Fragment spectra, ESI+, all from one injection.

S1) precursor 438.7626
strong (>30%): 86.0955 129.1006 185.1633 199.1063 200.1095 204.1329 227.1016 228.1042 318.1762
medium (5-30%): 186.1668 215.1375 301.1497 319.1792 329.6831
Small ions: 86.0955 C5H12N+. Possible markers: 86.0955 (leucine or isoleucine immonium). No formula scored well. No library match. RT 205 s.

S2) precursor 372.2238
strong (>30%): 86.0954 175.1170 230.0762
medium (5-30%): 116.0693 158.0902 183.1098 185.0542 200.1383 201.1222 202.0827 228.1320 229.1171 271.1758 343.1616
Small ions: 158.0902 C6H12N3O2+, 116.0693 C5H10NO2+, 86.0954 C5H12N+. Possible markers: 86.0954 (leucine or isoleucine immonium). No formula scored well. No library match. RT 206 s.

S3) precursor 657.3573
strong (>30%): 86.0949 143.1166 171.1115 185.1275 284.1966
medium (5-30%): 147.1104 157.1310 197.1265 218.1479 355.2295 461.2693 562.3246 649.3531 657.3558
Small ions: 147.1104 C6H15N2O2+, 86.0949 C5H12N+. Possible markers: 86.0949 (leucine or isoleucine immonium). No formula scored well. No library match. RT 206 s.

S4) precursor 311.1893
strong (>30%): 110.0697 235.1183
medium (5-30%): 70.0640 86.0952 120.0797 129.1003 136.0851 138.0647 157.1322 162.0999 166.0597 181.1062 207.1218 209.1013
Small ions: 136.0851 C7H10N3+, 120.0797 C8H10N+, 110.0697 C5H8N3+, 86.0952 C5H12N+, 70.0640 C4H8N+. Possible markers: 110.0697 (histidine immonium), 86.0952 (leucine or isoleucine immonium). No formula scored well. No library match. RT 207 s.

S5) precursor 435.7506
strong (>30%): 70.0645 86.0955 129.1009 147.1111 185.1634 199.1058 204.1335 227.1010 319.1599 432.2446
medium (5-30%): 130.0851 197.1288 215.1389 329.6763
Small ions: 147.1111 C6H15N2O2+, 86.0955 C5H12N+, 70.0645 C4H8N+. Possible markers: 86.0955 (leucine or isoleucine immonium), 70.0645 (proline immonium). No formula scored well. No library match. RT 210 s.

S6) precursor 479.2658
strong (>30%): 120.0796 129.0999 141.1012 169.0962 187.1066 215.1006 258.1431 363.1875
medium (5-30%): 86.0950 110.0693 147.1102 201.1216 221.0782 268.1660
Small ions: 141.1012 C7H13N2O+, 120.0796 C8H10N+, 86.0950 C5H12N+. Possible markers: 120.0796 (phenylalanine immonium), 86.0950 (leucine or isoleucine immonium). No formula scored well. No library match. RT 211 s.

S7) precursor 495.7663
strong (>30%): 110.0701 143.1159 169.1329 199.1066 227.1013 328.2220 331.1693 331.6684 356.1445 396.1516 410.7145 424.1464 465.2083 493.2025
Small ions: 169.1329 C9H17N2O+. No formula scored well. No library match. RT 211 s.

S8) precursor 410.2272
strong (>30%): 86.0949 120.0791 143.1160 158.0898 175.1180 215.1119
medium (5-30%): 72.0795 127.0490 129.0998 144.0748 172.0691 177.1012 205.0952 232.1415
Small ions: 172.0691 C6H10N3O3+, 144.0748 C5H10N3O2+, 120.0791 C8H10N+, 86.0949 C5H12N+, 72.0795 C4H10N+. Possible markers: 120.0791 (phenylalanine immonium), 86.0949 (leucine or isoleucine immonium). Candidate ion formulas, none certain: C20H32N3O6+ (score 0.12, explains 92%). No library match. RT 212 s.

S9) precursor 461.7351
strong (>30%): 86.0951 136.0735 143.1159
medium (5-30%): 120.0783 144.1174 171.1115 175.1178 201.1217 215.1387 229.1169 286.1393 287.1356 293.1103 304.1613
Small ions: 86.0951 C5H12N+. Possible markers: 86.0951 (leucine or isoleucine immonium). No formula scored well. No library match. RT 212 s.

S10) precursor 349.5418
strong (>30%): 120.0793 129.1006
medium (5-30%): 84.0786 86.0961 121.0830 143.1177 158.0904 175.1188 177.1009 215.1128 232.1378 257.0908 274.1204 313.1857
Small ions: 120.0793 C8H10N+, 86.0961 C5H12N+. Possible markers: 120.0793 (phenylalanine immonium), 86.0961 (leucine or isoleucine immonium). No formula scored well. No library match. RT 213 s.

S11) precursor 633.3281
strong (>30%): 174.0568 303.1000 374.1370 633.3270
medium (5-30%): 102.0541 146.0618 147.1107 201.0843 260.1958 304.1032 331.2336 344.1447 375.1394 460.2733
Small ions: 147.1107 C6H15N2O2+, 102.0541 C4H8NO2+. No formula scored well. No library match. RT 213 s.

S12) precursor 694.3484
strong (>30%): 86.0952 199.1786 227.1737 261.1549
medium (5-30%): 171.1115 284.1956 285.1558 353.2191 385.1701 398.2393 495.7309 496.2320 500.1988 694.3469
Small ions: 86.0952 C5H12N+. Possible markers: 86.0952 (leucine or isoleucine immonium). No formula scored well. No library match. RT 214 s.

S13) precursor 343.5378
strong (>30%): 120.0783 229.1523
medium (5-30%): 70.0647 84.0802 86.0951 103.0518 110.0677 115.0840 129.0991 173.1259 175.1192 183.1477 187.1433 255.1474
Small ions: 86.0951 C5H12N+, 84.0802 C5H10N+, 70.0647 C4H8N+. Possible markers: 86.0951 (leucine or isoleucine immonium), 70.0647 (proline immonium). No formula scored well. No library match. RT 215 s.

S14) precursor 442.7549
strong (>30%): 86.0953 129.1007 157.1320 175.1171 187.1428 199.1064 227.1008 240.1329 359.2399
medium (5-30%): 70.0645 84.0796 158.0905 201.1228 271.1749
Small ions: 158.0905 C6H12N3O2+, 86.0953 C5H12N+, 84.0796 C5H10N+, 70.0645 C4H8N+. Possible markers: 86.0953 (leucine or isoleucine immonium), 84.0796 (lysine or pipecolate immonium), 70.0645 (proline immonium). No formula scored well. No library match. RT 216 s.

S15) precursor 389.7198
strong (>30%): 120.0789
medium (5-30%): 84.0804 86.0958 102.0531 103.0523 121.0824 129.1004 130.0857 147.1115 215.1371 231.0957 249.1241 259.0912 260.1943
Small ions: 130.0857 C6H12NO2+, 120.0789 C8H10N+, 102.0531 C4H8NO2+, 86.0958 C5H12N+, 84.0804 C5H10N+. Possible markers: 120.0789 (phenylalanine immonium). No formula scored well. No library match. RT 216 s.

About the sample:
Source given for the study: food metagenome
Instrument: maXis
Study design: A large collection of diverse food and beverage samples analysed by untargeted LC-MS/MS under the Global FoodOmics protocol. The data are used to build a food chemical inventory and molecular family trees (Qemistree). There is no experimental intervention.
Method: dilution 10x
Material: usipa (boiled maize flour)
Title: GFOP - subsets - Qemistree
